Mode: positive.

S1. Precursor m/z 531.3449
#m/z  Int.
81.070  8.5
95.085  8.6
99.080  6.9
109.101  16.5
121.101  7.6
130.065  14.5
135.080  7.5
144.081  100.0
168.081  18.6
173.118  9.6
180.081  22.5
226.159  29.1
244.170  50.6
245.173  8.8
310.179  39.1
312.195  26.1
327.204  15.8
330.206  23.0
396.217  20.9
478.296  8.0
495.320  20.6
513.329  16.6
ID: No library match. No confident formula. Low-mass fragments fit 173.118 C9H17O3+, 144.081 C10H10N+, 130.065 C9H8N+, 109.101 C8H13+, 95.085 C7H11+, 81.070 C6H9+. Eluted at 248 s.

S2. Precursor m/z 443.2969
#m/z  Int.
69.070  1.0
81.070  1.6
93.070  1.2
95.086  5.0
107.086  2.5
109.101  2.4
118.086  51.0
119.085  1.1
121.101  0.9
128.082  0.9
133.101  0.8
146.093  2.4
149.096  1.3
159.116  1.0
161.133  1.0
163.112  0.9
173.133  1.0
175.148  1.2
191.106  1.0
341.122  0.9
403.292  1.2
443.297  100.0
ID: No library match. No confident formula. Low-mass fragments fit 118.086 C5H12NO2+, 95.086 C7H11+. Eluted at 250 s.

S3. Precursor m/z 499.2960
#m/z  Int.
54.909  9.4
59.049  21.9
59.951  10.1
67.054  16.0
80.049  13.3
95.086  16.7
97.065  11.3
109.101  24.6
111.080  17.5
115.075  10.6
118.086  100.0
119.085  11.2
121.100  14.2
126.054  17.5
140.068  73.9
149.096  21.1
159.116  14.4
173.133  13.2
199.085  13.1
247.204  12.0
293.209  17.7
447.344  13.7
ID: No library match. No confident formula. Low-mass fragments fit 173.133 C13H17+, 159.116 C12H15+, 119.085 C9H11+, 118.086 C5H12NO2+, 109.101 C8H13+, 95.086 C7H11+, 80.049 C5H6N+, 67.054 C5H7+, 59.049 C3H7O+. Eluted at 250 s.

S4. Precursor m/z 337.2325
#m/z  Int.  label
62.060  2.7
71.086  3.8  C5H11+
79.054  2.9  C6H7+
81.070  5.4  C6H9+
93.070  3.3  C7H9+
95.086  4.5  C7H11+
97.101  2.7  C7H13+
109.101  5.5  C8H13+
119.085  4.0  C9H11+
121.101  2.9
123.044  3.0  C7H7O2+
123.117  2.6  C9H15+
135.117  2.9  C10H15+
137.096  3.1  C9H13O+
201.136  3.2
250.182  3.2
256.139  5.9
301.181  3.5
319.191  4.3
319.223  24.6  C18H32NaO3+ loss of H2O
320.227  6.5
337.233  100.0  C18H34NaO4+ (precursor)
ID: C18H34NaO4+; most likely C18H34O4 as [M+Na]+. No structure assigned. This scan alone may not settle the call. Confidence 0.84. Eluted at 251 s.

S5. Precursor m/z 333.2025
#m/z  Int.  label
67.055  15.6  C5H7+
71.086  5.0  C5H11+
81.070  6.9  C6H9+
83.086  4.8  C6H11+
91.054  6.5  C7H7+
93.070  5.3  C7H9+
93.884  4.0
95.085  16.3  C7H11+
109.101  5.6  C8H13+
111.044  4.1  C6H7O2+
135.117  4.3  C10H15+
137.059  5.9  C8H9O2+
147.116  5.5  C11H15+
149.060  75.4  C9H9O2+
150.063  8.8
159.115  4.2
167.070  9.4  C9H11O3+
172.806  3.9
255.793  4.4
262.721  4.3
279.230  4.3
333.203  100.0  C18H30NaO4+ (precursor)
ID: C18H30NaO4+; most likely C18H30O4 as [M+Na]+. No structure assigned. Confidence 0.73. Eluted at 251 s.

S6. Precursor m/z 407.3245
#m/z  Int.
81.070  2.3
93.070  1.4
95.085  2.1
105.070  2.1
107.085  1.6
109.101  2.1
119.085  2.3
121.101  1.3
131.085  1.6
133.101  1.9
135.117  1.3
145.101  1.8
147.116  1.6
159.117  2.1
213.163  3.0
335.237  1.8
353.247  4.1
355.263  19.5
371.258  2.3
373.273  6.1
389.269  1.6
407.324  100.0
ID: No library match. No confident formula. Low-mass fragments fit 159.117 C12H15+, 147.116 C11H15+, 145.101 C11H13+, 135.117 C10H15+, 133.101 C10H13+, 131.085 C10H11+, 119.085 C9H11+, 109.101 C8H13+, 107.085 C8H11+, 105.070 C8H9+, 95.085 C7H11+, 93.070 C7H9+, 81.070 C6H9+. Eluted at 253 s.

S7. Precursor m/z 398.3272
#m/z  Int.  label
55.055  4.1  C4H7+
57.070  6.7  C4H9+
67.055  5.7  C5H7+
69.070  6.1  C5H9+
70.066  10.3  C4H8N+
71.086  10.7  C5H11+
81.070  6.7  C6H9+
85.101  2.5  C6H13+
86.060  2.5  C4H8NO+
86.096  4.5  C5H12N+
93.070  5.3  C7H9+
95.086  9.2  C7H11+
101.060  6.0  C5H9O2+
102.091  16.7  C5H12NO+
109.101  5.8  C8H13+
111.044  7.7  C6H7O2+
121.101  4.5
129.054  6.6  C6H9O3+
135.117  2.5  C10H15+
147.065  5.1  C6H11O4+
361.285  4.7
398.327  100.0  C23H44NO4+ (precursor)
ID: Ion formula probably C23H44NO4+. This scan alone may not settle the call. Confidence 0.84. Eluted at 253 s.

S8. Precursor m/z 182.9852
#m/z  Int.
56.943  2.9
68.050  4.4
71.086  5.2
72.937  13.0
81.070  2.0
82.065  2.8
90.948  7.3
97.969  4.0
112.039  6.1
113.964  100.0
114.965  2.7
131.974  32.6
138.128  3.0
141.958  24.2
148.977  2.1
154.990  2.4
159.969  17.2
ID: Reads as inorganic or metal-containing ion. Confidence 0.80. Eluted at 253 s.

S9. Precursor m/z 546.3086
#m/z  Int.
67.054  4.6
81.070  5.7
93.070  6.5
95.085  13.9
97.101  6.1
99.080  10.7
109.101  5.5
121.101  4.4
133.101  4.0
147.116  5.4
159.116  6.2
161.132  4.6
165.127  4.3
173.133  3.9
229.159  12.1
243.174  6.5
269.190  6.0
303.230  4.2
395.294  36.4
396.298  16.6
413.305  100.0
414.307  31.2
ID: Ion formula probably C27H48NO8S+. Eluted at 254 s.

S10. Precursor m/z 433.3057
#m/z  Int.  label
67.055  3.0
71.086  2.5
81.070  5.6  C6H9+
85.101  4.4  C6H13+
93.070  2.0
95.085  5.4  C7H11+
99.080  2.2
106.029  3.0
107.085  1.9
109.101  2.4
113.096  3.5
121.101  2.4
123.055  100.0  C6H7N2O+
124.039  3.9
124.059  6.2
133.101  2.2
135.116  1.7
138.055  3.7
147.117  1.9
245.138  2.1
279.231  1.6
433.306  39.3  C25H41N2O4+ (precursor)
ID: Ion formula probably C25H41N2O4+. Confidence 0.59. Eluted at 254 s.

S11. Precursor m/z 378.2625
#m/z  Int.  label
67.054  5.8  C5H7+
69.070  4.6  C5H9+
70.065  5.1
72.081  4.5
81.070  10.6  C6H9+
93.070  13.4  C7H9+
95.049  5.0  C6H7O+
95.086  20.8  C7H11+
107.085  5.7  C8H11+
109.101  14.4  C8H13+
113.096  5.6  C7H13O+
121.101  13.8
125.096  5.8  C8H13O+
135.117  9.6  C10H15+
175.075  4.6  C11H11O2+
189.112  16.6  C9H17O4+
207.101  5.7  C12H15O3+
275.199  8.2  C18H27O2+
293.212  4.6  C18H29O3+ loss of C4H7NO
329.211  55.3  C21H29O3+ loss of CH7NO
330.213  13.3
378.264  100.0  C22H36NO4+ (precursor)
ID: C22H36NO4+; most likely C22H32O4 as [M+NH4]+. No structure assigned. Confidence 0.72. Eluted at 254 s.

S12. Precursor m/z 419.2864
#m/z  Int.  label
59.061  19.3  C2H7N2+
67.054  7.9  C5H7+
71.086  6.4  C5H11+
79.054  4.5  C6H7+
81.070  15.4  C6H9+
83.086  4.6  C6H11+
85.101  3.9  C6H13+
90.977  13.9
95.085  8.3  C7H11+
97.065  5.7  C6H9O+
104.070  4.3  C4H10NO2+
109.101  13.6  C8H13+
111.080  4.2  C7H11O+
114.091  5.2  C6H12NO+
121.101  5.3
125.096  4.5  C8H13O+
149.023  4.9  C8H5O3+
173.117  5.7  C9H17O3+
203.128  12.3  C10H19O4+
365.226  4.8
401.277  6.9  C22H38N2NaO3+ loss of H2O
419.287  100.0  C22H40N2NaO4+ (precursor)
ID: Ion formula probably C22H40N2NaO4+. This ion alone may not settle the call. Confidence 0.82. Eluted at 256 s.

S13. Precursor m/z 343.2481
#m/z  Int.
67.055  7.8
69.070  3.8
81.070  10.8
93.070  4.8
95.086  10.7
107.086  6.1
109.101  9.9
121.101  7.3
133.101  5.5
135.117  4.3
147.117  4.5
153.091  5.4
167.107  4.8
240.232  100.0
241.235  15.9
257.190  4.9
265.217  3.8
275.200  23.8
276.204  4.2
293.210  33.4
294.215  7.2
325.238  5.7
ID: C19H35O5+; most likely C19H34O5 as [M+H]+. No structure assigned. Some main peaks are unassigned, so the spectrum may be mixed. Eluted at 257 s.

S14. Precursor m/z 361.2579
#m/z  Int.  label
67.055  23.4  C5H7+
71.049  17.8  C4H7O+
81.070  48.9  C6H9+
93.070  21.8  C7H9+
95.085  33.1  C7H11+
107.086  21.0  C8H11+
109.101  32.3  C8H13+
121.101  28.7
125.096  16.0  C8H13O+
131.085  15.5  C10H11+
133.101  32.8  C10H13+
147.117  15.8  C11H15+
149.096  15.9  C10H13O+
153.091  15.1  C9H13O2+
159.117  15.1  C12H15+
173.117  28.1  C9H17O3+
257.189  24.5  C18H25O+
275.200  100.0  C18H27O2+ loss of CH10O4
276.203  23.5
293.210  89.7  C18H29O3+ loss of CH8O3
294.213  19.3
307.226  16.2  C19H31O3+ loss of 3 H2O
ID: Tentatively the lipid FA 18:1;O4 methyl ester (C19H36O6, [M+H]+). Confidence 0.58. Eluted at 258 s.

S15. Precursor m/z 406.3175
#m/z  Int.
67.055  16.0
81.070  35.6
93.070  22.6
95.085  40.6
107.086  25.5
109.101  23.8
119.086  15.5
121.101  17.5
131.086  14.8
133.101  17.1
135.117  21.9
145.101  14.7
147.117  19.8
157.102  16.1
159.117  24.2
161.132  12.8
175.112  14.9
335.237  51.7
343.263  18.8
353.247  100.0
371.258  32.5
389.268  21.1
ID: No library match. No confident formula. Low-mass fragments fit 161.132 C12H17+, 159.117 C12H15+, 157.102 C12H13+, 147.117 C11H15+, 145.101 C11H13+, 135.117 C10H15+, 133.101 C10H13+, 131.086 C10H11+, 119.086 C9H11+, 109.101 C8H13+, 107.086 C8H11+, 95.085 C7H11+, 93.070 C7H9+, 81.070 C6H9+, 67.055 C5H7+. Eluted at 258 s.

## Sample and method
Sample origin: Mus musculus
Instrument: Q Exactive
Run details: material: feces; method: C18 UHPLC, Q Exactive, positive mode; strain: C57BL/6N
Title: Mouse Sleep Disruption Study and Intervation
